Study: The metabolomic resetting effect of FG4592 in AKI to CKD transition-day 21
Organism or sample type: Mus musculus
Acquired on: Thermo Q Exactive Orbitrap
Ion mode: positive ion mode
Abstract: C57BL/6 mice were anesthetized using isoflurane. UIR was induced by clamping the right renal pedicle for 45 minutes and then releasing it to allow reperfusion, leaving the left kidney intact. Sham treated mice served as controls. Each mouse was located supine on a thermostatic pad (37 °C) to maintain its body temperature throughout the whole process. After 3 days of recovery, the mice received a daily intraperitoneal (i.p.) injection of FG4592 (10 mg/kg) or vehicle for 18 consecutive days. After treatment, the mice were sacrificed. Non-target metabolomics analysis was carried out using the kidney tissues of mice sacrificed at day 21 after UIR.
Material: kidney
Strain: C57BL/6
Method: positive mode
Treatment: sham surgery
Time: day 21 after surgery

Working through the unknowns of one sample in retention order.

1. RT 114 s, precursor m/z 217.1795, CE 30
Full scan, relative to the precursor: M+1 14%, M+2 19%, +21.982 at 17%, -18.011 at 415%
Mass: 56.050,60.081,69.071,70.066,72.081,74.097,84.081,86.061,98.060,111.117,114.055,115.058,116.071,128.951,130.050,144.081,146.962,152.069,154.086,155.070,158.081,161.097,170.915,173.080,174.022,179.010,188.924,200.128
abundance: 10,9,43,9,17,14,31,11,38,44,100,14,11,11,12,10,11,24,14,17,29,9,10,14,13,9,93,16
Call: Low-mass fragments fit 111.117 C8H15+.

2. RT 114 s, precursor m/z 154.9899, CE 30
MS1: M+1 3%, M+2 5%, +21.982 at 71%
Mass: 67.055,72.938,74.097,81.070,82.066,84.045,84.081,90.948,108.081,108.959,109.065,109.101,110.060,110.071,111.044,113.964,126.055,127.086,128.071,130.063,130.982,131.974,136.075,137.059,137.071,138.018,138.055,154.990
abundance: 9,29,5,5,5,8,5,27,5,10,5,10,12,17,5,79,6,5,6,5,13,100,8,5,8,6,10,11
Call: Likely iron adduct ion: FeC4H7N2O+. This scan alone may not settle the call.

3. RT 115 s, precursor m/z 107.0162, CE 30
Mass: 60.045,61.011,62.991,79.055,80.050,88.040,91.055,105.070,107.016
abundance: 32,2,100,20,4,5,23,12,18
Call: Unknown.

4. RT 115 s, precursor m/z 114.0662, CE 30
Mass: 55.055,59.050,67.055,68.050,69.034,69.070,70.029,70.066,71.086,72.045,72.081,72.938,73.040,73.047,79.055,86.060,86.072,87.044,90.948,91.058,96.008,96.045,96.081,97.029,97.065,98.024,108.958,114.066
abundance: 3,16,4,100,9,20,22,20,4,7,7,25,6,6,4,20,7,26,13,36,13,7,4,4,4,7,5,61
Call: Ion formula probably C4H8N3O+. The call may need more than this one scan. The spectrum may be mixed.

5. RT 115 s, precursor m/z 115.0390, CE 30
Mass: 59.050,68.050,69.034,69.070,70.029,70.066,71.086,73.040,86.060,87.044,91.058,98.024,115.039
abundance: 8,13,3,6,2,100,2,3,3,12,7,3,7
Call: Low-mass fragments fit 87.044 C4H7O2+. The spectrum may be mixed.

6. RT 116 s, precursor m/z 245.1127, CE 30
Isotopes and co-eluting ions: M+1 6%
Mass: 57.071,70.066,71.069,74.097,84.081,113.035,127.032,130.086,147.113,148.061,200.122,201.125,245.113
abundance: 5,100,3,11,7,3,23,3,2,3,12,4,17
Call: Tentatively Prolylglutamic acid, O=C(O)CCC(NC(=O)C1CCCN1)C(=O)O or a related isomer (C10H16N2O5, [M+H]+). Likely class: Carboxylic acids and derivatives. This scan alone may not settle the call.
Peak formulas, by exact mass: m/z 57.071 C4H9+ | m/z 70.066 C4H8N+ | m/z 74.097 C4H12N+ | m/z 84.081 C5H10N+ | m/z 245.113 C10H17N2O5+ (precursor)
Possible structures for C10H16N2O5 [M+H]+ (probability): 0.59 Prolylglutamic acid, O=C(O)CCC(NC(=O)C1CCCN1)C(=O)O | 0.41 not listed

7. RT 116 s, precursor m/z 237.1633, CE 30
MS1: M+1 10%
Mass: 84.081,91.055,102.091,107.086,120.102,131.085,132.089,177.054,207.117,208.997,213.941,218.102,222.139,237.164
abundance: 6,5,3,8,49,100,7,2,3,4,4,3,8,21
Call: Ion formula C18H21+; adduct and structure open. This scan alone may not settle the call.
Peak formulas, by exact mass: m/z 91.055 C7H7+ | m/z 107.086 C8H11+ | m/z 131.085 C10H11+ | m/z 237.164 C18H21+ (precursor)

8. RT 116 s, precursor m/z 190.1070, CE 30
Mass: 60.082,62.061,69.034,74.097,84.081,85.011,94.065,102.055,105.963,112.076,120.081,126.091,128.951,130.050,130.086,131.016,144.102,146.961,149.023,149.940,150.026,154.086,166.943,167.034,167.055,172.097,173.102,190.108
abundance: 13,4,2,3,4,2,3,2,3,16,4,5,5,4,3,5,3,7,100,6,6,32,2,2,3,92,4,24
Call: Ion formula C8H16NO4+; adduct and structure open. The spectrum may be mixed.
Peak formulas, by exact mass: m/z 60.082 C3H10N+ | m/z 62.061 C2H8NO+ | m/z 112.076 C6H10NO+ (C2H6O3 lost) | m/z 126.091 C7H12NO+ (CH2O2 + H2O lost) | m/z 154.086 C8H12NO2+ (2 H2O lost) | m/z 172.097 C8H14NO3+ (H2O lost) | m/z 190.108 C8H16NO4+ (precursor)

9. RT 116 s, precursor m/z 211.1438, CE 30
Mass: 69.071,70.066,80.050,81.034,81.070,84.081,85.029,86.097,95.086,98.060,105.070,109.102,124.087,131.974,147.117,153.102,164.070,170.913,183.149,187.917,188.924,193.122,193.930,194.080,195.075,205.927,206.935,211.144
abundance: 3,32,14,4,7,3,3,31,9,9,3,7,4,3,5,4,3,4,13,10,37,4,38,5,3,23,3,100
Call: Ion formula probably C11H19N2O2+. Likely class: Carboxylic acids and derivatives. The spectrum may be mixed.
Peak formulas, by exact mass: m/z 69.071 C5H9+ | m/z 70.066 C4H8N+ | m/z 80.050 C5H6N+ | m/z 81.034 C5H5O+ | m/z 81.070 C6H9+ | m/z 84.081 C5H10N+ | m/z 85.029 C4H5O2+ | m/z 86.097 C5H12N+ | m/z 95.086 C7H11+ | m/z 98.060 C5H8NO+ | m/z 105.070 C8H9+ | m/z 109.102 C8H13+ | m/z 153.102 C8H13N2O+ (C3H6O lost) | m/z 183.149 C10H19N2O+ (CO lost) | m/z 211.144 C11H19N2O2+ (precursor)
Possible structures for C11H18N2O2 [M+H]+ (probability): 0.10 Cyclo(proline-leucine), CC(C)CC1NC(=O)C2CCCN2C1=O | 0.90 not listed

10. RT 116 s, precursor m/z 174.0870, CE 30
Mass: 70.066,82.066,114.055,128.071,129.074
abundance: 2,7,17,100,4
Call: Likely formula C6H11N3O3 ([M+H]+, ion C6H12N3O3+). The spectrum may be mixed.

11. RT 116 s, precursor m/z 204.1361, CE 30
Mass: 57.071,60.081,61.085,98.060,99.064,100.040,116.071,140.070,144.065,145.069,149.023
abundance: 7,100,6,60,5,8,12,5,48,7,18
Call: Low-mass fragments fit 144.065 C6H10NO3+, 116.071 C5H10NO2+, 100.040 C4H6NO2+, 98.060 C5H8NO+. The spectrum may be mixed.

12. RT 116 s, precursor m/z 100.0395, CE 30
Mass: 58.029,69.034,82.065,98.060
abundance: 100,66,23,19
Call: Ion formula probably C4H6NO2+. The spectrum may be mixed.

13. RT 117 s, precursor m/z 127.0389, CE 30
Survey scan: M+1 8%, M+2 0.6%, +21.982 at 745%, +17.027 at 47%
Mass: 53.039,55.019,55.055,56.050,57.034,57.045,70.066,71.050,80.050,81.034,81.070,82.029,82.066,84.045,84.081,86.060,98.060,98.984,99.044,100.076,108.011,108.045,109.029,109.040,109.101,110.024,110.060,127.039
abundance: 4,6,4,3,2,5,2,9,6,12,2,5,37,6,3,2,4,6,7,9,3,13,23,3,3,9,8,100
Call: Ion formula probably C6H7O3+.

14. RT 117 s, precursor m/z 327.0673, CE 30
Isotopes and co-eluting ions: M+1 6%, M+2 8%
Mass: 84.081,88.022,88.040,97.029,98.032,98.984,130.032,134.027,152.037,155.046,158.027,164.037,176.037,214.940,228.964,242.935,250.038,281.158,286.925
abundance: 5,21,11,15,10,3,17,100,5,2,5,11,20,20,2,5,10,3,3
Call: Ion formula probably C10H19N2O6S2+.
Peak formulas, by exact mass: m/z 84.081 C5H10N+ | m/z 88.022 C3H6NS+ | m/z 88.040 C3H6NO2+ | m/z 97.029 C5H5O2+ | m/z 130.032 C5H8NOS+ | m/z 134.027 C4H8NO2S+ | m/z 152.037 C4H10NO3S+ | m/z 158.027 C6H8NO2S+ | m/z 164.037 C5H10NO3S+ | m/z 176.037 C6H10NO3S+ | m/z 250.038 C8H12NO6S+ (C2H7NS lost)

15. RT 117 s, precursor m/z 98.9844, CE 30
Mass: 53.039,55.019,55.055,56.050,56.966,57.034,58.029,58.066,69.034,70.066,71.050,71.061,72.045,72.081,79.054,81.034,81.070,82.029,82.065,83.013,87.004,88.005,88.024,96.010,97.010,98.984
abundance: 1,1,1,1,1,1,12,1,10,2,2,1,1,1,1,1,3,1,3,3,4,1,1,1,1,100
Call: No confident match or formula.
